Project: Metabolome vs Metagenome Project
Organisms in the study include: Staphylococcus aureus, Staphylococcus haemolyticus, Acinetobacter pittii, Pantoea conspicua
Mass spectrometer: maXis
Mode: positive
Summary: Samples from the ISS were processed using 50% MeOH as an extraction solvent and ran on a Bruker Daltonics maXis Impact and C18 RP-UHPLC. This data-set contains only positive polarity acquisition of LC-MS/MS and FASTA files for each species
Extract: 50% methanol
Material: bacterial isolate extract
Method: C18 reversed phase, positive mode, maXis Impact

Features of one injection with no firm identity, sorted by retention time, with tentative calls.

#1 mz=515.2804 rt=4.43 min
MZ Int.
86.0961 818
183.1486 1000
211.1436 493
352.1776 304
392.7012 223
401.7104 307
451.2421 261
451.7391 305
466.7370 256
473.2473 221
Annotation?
By mass alone: 86.0961 C5H12N+.

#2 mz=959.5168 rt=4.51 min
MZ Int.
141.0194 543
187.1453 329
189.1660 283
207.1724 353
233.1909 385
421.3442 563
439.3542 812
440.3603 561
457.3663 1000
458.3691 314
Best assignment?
No confident match or formula.

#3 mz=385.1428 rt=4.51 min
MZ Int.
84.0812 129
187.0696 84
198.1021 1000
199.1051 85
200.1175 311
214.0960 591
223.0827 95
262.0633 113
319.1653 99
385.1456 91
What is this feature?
By mass alone: 84.0812 C5H10N+.

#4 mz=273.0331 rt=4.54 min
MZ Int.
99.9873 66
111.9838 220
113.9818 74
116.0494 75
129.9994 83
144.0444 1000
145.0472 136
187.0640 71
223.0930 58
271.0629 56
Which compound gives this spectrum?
Likely formula C13H8N2O3S ([M+H]+, ion C13H9N2O3S+). Class: Indoles and derivatives. (p = 0.87).
Peak formulas, by exact mass: 144.0444 C9H6NO+ (C4H3NO2S lost); 116.0494 C8H6N+ (C5H3NO3S lost)
Chance of each structure for C13H8N2O3S [M+H]+: Indolokine A5, O=C(O)c1csc(C(=O)c2c[nH]c3ccccc23)n1: 38%; 1H-indole-3-carbonyl 1,3-thiazole-4-carboxylate, O=C(OC(=O)c1c[nH]c2ccccc12)c1cscn1: 24%; other: 38%

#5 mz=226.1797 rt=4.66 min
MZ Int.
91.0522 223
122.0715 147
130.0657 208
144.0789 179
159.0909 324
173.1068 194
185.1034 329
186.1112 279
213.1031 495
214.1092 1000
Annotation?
Ion formula probably C13H24NO2+. Much of the strong signal is not assigned to this ion.

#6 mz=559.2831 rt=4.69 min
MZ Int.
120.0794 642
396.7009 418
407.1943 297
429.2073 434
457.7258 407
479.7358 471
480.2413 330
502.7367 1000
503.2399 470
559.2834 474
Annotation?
Unassigned.

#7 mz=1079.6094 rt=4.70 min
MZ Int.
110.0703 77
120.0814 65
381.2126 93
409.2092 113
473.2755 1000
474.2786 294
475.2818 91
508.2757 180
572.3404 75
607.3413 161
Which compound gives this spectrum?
By mass alone: 120.0814 C8H10N+, 110.0703 C5H8N3+.

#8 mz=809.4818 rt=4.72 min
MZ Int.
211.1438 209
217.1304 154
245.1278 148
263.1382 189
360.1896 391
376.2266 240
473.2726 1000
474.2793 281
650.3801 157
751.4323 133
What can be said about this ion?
Unassigned.

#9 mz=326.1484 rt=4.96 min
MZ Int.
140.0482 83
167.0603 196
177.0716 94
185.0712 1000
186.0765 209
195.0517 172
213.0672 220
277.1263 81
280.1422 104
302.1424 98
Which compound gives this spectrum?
Ion formula probably C18H20N3O3+. (p = 0.57).
Peak formulas, by exact mass: 185.0712 C11H9N2O+ (C7H11NO2 lost); 167.0603 C11H7N2+ (C7H13NO3 lost)

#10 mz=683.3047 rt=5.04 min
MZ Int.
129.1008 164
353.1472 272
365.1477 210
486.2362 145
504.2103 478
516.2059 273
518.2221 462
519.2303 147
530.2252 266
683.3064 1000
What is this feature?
Unassigned.

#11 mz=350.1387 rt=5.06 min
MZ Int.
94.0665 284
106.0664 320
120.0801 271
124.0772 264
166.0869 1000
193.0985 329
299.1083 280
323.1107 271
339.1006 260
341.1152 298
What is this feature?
Ion formula probably C21H20NO4+. Much of the strong signal is not assigned to this ion.

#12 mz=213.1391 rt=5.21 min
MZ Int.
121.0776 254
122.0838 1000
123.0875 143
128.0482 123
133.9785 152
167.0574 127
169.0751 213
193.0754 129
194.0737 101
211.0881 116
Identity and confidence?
Likely formula C14H16N2 ([M+H]+, ion C14H17N2+). (p = 0.76).
Peak formulas, by exact mass: 169.0751 C11H9N2+ (C3H8 lost); 122.0838 C7H10N2+•

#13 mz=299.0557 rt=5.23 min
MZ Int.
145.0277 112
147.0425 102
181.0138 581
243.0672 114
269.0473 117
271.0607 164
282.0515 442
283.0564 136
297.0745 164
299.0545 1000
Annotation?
Likely formula C16H10O6 ([M+H]+, ion C16H11O6+). A better scan would help confirm this. (p = 0.83).
Peak formulas, by exact mass: 299.0545 C16H11O6+ (precursor); 282.0515 C16H10O5+•; 271.0607 C15H11O5+ (CO lost); 181.0138 C8H5O5+ (C8H6O lost); 145.0277 C9H5O2+ (C7H6O4 lost)
Chance of each structure for C16H10O6 [M+H]+: Irisone B, O=c1c(-c2ccccc2O)coc2cc3c(c(O)c12)OCO3: 11%; other: 89%

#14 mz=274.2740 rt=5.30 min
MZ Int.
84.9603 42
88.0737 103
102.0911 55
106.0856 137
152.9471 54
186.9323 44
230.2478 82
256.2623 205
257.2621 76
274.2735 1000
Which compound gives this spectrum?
Composition C16H36NO2+; not identified further.

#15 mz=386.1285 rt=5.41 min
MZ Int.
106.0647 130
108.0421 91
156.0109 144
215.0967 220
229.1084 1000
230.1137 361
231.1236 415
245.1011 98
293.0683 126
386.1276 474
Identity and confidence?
Likely formula C18H19N5O3S ([M+H]+, ion C18H20N5O3S+). (p = 0.84).
Peak formulas, by exact mass: 386.1276 C18H20N5O3S+ (precursor); 231.1236 C12H15N4O+ (C6H5NO2S lost); 229.1084 C12H13N4O+ (C6H7NO2S lost); 215.0967 C8H15N4OS+ (C10H5NO2 lost); 156.0109 C6H6NO2S+; 106.0647 C7H8N+
Chance of each structure for C18H19N5O3S [M+H]+: COc1ccc(C)c(Nc2nccnc2NS(=O)(=O)c2cccc(N)c2)c1: 14%; other: 86%

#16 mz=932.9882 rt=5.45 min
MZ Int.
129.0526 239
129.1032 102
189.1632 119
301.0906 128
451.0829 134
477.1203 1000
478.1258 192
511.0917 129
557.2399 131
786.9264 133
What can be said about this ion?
Mass differences fit C6H10O4 to 786.9264.

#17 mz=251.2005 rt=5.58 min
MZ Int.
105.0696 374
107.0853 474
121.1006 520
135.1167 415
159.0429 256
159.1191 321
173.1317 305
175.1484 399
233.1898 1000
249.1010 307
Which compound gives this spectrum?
Composition C16H27O2+; not identified further. Much of the strong signal is not assigned to this ion.

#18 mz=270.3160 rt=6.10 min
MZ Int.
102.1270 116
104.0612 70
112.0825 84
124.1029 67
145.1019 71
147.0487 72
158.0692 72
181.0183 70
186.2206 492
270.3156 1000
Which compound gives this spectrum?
Composition C18H40N+; not identified further.

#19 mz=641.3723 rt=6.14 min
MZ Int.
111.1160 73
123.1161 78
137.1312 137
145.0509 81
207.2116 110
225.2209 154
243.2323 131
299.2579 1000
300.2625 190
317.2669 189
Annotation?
Ion formula probably C30H57O14+.
Peak formulas, by exact mass: 317.2669 C18H37O4+; 299.2579 C18H35O3+; 243.2323 C15H31O2+; 225.2209 C15H29O+; 207.2116 C15H27+; 123.1161 C9H15+; 111.1160 C8H15+

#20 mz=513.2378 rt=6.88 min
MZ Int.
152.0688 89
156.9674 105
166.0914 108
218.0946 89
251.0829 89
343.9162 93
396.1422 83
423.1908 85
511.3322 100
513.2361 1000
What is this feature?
Tentatively Almorexant, CNC(=O)C(c1ccccc1)N1CCc2cc(OC)c(OC)cc2C1CCc1ccc(C(F)(F)F)cc1 (C29H31F3N2O3, [M+H]+).

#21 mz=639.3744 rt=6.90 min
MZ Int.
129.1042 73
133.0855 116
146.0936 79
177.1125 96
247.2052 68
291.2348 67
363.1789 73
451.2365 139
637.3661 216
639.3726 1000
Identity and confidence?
Not annotated.

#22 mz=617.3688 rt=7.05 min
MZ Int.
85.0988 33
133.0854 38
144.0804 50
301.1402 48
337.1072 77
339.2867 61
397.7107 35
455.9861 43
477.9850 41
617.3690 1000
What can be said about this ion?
By mass alone: 144.0804 C10H10N+.

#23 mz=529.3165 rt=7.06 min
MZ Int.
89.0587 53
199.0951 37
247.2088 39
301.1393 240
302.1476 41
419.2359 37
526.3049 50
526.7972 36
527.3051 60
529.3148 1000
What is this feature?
By mass alone: 89.0587 C4H9O2+.

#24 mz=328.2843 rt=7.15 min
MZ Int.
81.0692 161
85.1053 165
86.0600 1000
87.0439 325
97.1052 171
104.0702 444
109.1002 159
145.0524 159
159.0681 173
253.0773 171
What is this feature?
Composition C19H38NO3+; not identified further. Much of the strong signal is not assigned to this ion.

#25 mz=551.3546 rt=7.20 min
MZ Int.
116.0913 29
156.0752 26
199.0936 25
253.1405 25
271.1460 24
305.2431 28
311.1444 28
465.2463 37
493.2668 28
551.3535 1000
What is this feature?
Ion formula probably C29H52NaO8+. Another ion of the same compound would help confirm this.

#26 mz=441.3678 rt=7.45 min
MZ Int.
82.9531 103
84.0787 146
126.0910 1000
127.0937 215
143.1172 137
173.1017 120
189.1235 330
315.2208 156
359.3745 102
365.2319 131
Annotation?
Ion formula probably C25H49N2O4+. (p = 0.83).
Peak formulas, by exact mass: 189.1235 C8H17N2O3+; 143.1172 C7H15N2O+; 126.0910 C7H12NO+
Chance of each structure for C25H48N2O4 [M+H]+: 6-(dodecanoylamino)-2-(heptanoylamino)hexanoic acid, CCCCCCCCCCCC(=O)NCCCCC(NC(=O)CCCCCC)C(=O)O: 15%; other: 85%

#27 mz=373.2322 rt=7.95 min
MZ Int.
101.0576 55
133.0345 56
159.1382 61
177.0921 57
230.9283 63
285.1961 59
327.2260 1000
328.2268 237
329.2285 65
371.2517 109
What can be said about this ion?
Mass differences fit CH2O2 to 327.2260. By mass alone: 159.1382 C9H19O2+.

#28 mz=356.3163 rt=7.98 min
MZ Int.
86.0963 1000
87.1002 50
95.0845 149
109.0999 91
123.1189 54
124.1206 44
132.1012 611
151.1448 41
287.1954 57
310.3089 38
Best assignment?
Composition C21H42NO3+; not identified further. A better scan would help confirm this. (p = 0.97).
Peak formulas, by exact mass: 132.1012 C6H14NO2+; 95.0845 C7H11+; 86.0963 C5H12N+
Chance of each structure for C21H41NO3 [M+H]+: GABA-C17:0, CCCCCCCCCCCCCCCCC(=O)NCCCC(=O)O (in silico): 8%; other: 92%

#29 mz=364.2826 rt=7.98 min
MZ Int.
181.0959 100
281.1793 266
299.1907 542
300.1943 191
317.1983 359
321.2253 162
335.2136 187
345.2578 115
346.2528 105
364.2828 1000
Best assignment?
Composition C20H39NNaO3+; not identified further. Another ion of the same compound would help confirm this. Much of the strong signal is not assigned to this ion.

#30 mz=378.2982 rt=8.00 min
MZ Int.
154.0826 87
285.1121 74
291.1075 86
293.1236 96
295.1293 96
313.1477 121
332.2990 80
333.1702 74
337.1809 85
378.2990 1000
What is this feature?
Composition C21H41NNaO3+; not identified further. Another ion of the same compound would help confirm this.
